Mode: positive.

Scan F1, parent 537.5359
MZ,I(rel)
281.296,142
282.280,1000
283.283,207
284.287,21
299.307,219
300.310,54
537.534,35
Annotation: Tentatively N-[2-(hexadecanoylamino)ethyl]hexadecanamide, CCCCCCCCCCCCCCCC(=O)NCCNC(=O)CCCCCCCCCCCCCCC or a related isomer (C34H68N2O2, [M+H]+). Likely class: Fatty Acyls. RT = 11.3 min.
Assigned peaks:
281.296 C18H37N2+
282.280 C18H36NO+
299.307 C18H39N2O+
537.534 C34H69N2O2+ (precursor)
Ranked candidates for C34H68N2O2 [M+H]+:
N-[2-(hexadecanoylamino)ethyl]hexadecanamide, CCCCCCCCCCCCCCCC(=O)NCCNC(=O)CCCCCCCCCCCCCCC, p=0.65
something else, p=0.35

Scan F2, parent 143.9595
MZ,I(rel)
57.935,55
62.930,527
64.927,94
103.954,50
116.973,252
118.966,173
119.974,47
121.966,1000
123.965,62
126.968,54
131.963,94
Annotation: Likely inorganic or metal-containing ion. RT = 10.7 min

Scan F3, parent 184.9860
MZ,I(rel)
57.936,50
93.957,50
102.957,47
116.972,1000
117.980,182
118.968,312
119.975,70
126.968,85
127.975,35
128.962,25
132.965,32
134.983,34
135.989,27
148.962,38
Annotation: Likely inorganic or metal-containing ion. RT = 10.5 min

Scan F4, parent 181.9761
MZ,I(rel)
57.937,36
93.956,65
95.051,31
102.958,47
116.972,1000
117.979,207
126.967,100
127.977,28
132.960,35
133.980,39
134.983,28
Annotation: Likely inorganic or metal-containing ion. RT = 10.3 min

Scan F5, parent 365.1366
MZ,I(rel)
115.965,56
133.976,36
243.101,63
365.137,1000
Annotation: Tentative composition C20H22NaO5+. A better scan would help confirm this. RT = 10.8 min

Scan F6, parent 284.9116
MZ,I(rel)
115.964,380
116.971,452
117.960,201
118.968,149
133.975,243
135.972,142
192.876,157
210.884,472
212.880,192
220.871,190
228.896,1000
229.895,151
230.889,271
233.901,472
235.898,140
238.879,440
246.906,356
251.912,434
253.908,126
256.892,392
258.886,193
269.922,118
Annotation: Likely inorganic or metal-containing ion. RT = 11.1 min

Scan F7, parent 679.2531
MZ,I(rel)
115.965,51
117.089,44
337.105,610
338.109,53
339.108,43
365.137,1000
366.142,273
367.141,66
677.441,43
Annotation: Candidate ion formulas, none certain: C40H39O10+, score 0.29. RT = 11.1 min

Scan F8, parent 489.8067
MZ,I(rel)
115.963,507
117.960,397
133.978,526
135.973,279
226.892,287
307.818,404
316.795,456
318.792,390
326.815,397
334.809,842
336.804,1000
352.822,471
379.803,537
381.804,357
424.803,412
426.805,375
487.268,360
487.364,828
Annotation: Likely inorganic or metal-containing ion. RT = 11.2 min

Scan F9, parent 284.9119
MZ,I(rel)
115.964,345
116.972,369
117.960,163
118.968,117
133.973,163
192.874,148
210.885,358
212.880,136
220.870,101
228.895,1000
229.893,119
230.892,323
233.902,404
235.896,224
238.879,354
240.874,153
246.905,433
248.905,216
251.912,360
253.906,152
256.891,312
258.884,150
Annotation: Likely inorganic or metal-containing ion. RT = 10.5 min

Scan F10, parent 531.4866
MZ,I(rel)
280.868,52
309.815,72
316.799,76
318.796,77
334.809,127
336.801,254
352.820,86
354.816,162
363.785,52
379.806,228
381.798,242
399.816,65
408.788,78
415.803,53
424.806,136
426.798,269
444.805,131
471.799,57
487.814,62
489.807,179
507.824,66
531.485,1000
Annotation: The ion is C32H64N2NaO2+. Another ion of the same compound would help confirm this. Much of the strong signal is not assigned to this ion. RT = 10.6 min

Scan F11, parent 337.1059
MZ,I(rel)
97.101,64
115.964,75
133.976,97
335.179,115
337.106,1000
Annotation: Tentative composition C27H13+. Possibly formed in the source. RT = 11.8 min

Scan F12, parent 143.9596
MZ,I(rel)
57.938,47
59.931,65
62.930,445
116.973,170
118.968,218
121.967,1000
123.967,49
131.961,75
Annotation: Likely inorganic or metal-containing ion. RT = 12.0 min

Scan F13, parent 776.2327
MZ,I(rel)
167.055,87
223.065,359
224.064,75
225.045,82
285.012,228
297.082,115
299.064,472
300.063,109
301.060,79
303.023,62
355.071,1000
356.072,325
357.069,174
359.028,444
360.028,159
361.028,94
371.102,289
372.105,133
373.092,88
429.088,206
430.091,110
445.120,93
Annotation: Likely siloxane background ion. RT = 10.1 min

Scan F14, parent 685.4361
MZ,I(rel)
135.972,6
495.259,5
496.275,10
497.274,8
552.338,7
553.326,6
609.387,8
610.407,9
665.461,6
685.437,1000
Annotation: Likely Tris(2,4-di-tert-butylphenyl)phosphate, CC(C)(C)c1ccc(OP(=O)(Oc2ccc(C(C)(C)C)cc2C(C)(C)C)Oc2ccc(C(C)(C)C)cc2C(C)(C)C)c(C(C)(C)C)c1 (C42H63O4P, [M+Na]+). Likely class: Organic phosphoric acids and derivatives. Another ion of the same compound would help confirm this. RT = 11.4 min.
Assigned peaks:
495.259 C28H41NaO4P+
497.274 C28H43NaO4P+
685.437 C42H63NaO4P+ (precursor)

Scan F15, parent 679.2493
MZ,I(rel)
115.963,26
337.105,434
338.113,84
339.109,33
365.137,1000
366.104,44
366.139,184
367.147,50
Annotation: Candidate ion formulas, none certain: C29H43O18+, score 0.14. RT = 10.4 min

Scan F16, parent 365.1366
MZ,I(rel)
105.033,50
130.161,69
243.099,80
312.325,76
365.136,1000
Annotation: Tentative composition C20H22NaO5+. RT = 10.2 min

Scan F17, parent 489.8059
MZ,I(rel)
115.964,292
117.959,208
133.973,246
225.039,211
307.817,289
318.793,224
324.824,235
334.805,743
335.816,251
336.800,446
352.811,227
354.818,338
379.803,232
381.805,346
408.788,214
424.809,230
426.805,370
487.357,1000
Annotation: Likely inorganic or metal-containing ion. RT = 10.7 min

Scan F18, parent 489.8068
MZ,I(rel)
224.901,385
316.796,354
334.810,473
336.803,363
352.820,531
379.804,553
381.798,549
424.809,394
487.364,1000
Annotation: Likely inorganic or metal-containing ion. RT = 10.2 min

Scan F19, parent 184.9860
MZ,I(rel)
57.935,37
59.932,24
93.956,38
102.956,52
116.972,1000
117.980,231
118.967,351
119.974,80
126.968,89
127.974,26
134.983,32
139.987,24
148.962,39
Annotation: Likely inorganic or metal-containing ion. RT = 11.6 min

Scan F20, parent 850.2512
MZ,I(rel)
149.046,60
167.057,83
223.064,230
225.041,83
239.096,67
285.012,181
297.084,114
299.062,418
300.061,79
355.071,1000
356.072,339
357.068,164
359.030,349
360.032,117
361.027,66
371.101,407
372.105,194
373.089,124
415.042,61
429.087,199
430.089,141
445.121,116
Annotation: Likely siloxane background ion. RT = 10.5 min

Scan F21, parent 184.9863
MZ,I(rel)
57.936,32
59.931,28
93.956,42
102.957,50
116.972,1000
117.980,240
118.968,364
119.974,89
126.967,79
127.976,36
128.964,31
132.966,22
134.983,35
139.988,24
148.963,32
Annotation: Likely inorganic or metal-containing ion. RT = 11.0 min

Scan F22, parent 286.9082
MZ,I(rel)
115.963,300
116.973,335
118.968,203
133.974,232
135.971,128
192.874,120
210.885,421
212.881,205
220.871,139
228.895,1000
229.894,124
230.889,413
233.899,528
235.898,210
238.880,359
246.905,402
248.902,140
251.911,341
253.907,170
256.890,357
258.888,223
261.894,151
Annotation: Likely inorganic or metal-containing ion. RT = 10.8 min

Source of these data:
Acquired on: maXis
Method: C18 RP-UPLC maXis Impact positive mode
Run type: blank
Tags: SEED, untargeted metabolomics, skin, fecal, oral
